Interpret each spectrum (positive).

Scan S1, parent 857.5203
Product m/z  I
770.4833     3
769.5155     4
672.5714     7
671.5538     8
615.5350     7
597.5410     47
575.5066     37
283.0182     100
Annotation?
Composition C43H79NaO13P+; not identified further. Elutes at 902 s.

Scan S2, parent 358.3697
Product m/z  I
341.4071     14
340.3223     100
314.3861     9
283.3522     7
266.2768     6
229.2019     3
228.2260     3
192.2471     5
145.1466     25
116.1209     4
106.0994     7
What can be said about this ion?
Tentative composition C22H48NO2+. Elutes at 906 s.

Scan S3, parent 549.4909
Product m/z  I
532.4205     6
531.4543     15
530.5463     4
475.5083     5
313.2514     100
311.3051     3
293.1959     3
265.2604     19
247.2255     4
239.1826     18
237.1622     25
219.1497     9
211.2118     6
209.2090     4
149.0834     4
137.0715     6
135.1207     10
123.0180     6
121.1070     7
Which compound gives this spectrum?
Composition C35H65O4+; not identified further. A better scan would help confirm this. Much of the strong signal is not assigned to this ion. Elutes at 912 s.

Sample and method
Species: Homo sapiens
Acquired on: LTQ Orbitrap Velos
Material: cells
Treatment: viral protein NSP5 plasmid
Strain: HEK293T
Time: 48 h
Dataset: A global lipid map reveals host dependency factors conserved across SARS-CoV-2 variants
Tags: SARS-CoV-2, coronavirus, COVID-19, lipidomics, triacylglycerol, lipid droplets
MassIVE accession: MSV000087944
